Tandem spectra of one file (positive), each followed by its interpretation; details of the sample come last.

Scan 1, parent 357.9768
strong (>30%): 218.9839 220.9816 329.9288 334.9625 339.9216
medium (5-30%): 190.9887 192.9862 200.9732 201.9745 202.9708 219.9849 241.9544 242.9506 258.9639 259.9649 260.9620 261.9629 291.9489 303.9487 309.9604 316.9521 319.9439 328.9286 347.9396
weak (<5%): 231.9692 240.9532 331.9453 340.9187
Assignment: Reads as inorganic or metal-containing ion. Confidence 0.80. RT = 0.6 min

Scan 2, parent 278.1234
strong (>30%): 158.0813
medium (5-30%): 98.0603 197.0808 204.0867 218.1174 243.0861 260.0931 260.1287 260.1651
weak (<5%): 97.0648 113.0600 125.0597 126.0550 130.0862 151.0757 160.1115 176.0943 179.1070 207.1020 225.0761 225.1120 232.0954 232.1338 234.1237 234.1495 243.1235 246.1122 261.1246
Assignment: Best ion formula, uncertain: C11H20NO7+. This ion alone may not settle the call. Confidence 0.67. RT = 2.6 min.
Assigned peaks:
  98.0603 C5H8NO+
  158.0813 C7H12NO3+
  197.0808 C10H13O4+ loss of CH7NO3
  204.0867 C8H14NO5+ loss of C3H6O2
  225.0761 C11H13O5+ loss of 2 H2O + NH3
  243.0861 C11H15O6+ loss of H2O + NH3

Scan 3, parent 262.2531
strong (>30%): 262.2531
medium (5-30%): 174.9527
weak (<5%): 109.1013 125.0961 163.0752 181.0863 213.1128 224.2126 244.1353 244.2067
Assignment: Small ions: 109.1013 C8H13+. No confident formula. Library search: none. RT = 7.2 min

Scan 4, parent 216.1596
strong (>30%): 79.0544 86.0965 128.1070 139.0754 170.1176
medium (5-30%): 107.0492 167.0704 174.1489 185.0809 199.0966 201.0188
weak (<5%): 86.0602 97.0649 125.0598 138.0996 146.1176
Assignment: Likely Ethyl 3-(N-butylacetamido)propionate, CCCCN(CCC(=O)OCC)C(C)=O (C11H21NO3, [M+H]+). Likely class: Carboxylic acids and derivatives. Confidence 0.90. RT = 7.1 min.
Assigned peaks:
  79.0544 C6H7+
  86.0965 C5H12N+
  107.0492 C7H7O+
  128.1070 C7H14NO+ (*CN(CCCC)C(C)=O)
  139.0754 C8H11O2+ loss of C3H11NO
  170.1176 C9H16NO2+ loss of C2H6O
  174.1489 C9H20NO2+ loss of C2H2O
Possible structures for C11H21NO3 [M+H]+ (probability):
  Ethyl 3-(N-butylacetamido)propionate, CCCCN(CCC(=O)OCC)C(C)=O: 0.90
  other: 0.10

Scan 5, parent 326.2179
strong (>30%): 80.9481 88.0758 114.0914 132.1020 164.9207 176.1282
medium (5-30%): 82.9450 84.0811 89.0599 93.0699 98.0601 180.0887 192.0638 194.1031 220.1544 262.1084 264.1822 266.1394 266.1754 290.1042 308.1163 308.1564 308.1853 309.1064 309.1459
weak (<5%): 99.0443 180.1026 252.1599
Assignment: Best ion formula, uncertain: C14H32NO7+. A better scan would help confirm this. RT = 0.7 min

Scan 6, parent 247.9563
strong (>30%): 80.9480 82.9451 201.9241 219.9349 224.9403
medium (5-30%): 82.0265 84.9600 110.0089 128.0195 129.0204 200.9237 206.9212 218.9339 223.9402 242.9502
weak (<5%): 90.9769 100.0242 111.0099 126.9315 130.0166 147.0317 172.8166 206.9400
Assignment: Reads as inorganic or metal-containing ion. Confidence 0.80. RT = 0.6 min

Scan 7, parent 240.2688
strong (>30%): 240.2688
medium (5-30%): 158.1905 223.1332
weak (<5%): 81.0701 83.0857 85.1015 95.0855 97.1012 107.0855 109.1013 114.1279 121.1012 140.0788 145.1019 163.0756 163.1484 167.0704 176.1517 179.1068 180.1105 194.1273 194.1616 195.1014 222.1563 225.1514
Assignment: C16H34N+; most likely C16H33N as [M+H]+. No structure assigned. Confidence 0.87. RT = 8.1 min.
Assigned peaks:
  81.0701 C6H9+
  83.0857 C6H11+
  85.1015 C6H13+
  95.0855 C7H11+
  97.1012 C7H13+
  109.1013 C8H13+
  114.1279 C7H16N+
  158.1905 C10H24N+ loss of C6H10
  240.2688 precursor
Possible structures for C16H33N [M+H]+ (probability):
  CC(C)CCCCCCN(C)C1CCCCC1 (in silico): 0.12
  N-methyl-N-nonylcyclohexanamine, CCCCCCCCCN(C)C1CCCCC1: 0.08
  CC(C)CCCCCCCNC1CCCCC1 (in silico): 0.06
  other: 0.74

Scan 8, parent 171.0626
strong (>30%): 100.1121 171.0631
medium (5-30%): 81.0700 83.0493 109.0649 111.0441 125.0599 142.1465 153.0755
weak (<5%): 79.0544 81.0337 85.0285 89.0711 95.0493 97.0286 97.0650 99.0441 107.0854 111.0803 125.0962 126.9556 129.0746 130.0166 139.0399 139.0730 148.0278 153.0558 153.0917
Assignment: Best ion formula, uncertain: C6H12NaO4+. This spectrum alone may not be enough to confirm it. RT = 0.9 min

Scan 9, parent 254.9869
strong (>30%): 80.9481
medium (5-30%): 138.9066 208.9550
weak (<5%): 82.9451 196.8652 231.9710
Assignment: Reads as inorganic or metal-containing ion. Confidence 0.80. RT = 0.6 min

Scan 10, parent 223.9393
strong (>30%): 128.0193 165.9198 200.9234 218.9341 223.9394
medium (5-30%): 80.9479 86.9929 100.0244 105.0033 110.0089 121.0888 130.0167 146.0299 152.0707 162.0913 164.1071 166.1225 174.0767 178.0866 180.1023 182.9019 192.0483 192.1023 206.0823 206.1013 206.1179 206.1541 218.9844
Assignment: No confident formula. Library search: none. RT = 0.6 min

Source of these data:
Source given for the study: environmental samples
Instrument: Q Exactive
Study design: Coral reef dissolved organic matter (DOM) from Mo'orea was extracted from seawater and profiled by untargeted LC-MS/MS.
Method: Q Exactive LC-MS/MS, PPL extract
Setting: coral reef, Mo'orea
Material: seawater DOM (PPL extract)
Study: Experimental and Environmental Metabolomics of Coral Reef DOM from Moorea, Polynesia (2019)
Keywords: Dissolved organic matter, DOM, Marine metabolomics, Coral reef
